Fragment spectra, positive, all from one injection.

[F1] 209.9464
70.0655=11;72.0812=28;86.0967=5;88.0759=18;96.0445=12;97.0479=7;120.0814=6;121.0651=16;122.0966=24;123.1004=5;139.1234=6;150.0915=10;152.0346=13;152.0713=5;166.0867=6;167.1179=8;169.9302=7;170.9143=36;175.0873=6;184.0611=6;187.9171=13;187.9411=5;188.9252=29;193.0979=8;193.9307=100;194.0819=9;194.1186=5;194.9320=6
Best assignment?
No confident formula. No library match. Eluted at 95 s.

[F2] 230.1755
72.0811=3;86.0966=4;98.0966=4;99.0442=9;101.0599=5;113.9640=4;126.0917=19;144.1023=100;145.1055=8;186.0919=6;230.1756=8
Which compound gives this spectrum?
Peaks explained: 144.1023 C7H14NO2+, 126.0917 C7H12NO+, 101.0599 C5H9O2+, 99.0442 C5H7O2+. Likely formula C12H23NO3 ([M+H]+, ion C12H24NO3+). Eluted at 100 s.

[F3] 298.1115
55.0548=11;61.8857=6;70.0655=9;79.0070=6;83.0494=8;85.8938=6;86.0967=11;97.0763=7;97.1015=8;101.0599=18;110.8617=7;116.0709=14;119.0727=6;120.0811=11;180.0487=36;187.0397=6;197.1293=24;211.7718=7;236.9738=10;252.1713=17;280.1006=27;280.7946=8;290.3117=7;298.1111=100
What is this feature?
Mass differences fit H2O to 280.1006. Tentative composition C14H20NO4S+. This scan alone may not settle the call. Eluted at 101 s.

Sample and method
Organism or sample type: Homo sapiens
MS platform: Q Exactive
Study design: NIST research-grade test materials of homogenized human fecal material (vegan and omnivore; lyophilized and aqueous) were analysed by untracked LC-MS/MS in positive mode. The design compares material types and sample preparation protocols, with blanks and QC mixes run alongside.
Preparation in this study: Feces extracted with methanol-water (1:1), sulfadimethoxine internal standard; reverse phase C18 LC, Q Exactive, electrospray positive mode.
Material form: aqueous
Treatment: vegan diet
Method: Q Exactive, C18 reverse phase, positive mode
Extract: methanol-water (1:1)
Material: feces
Data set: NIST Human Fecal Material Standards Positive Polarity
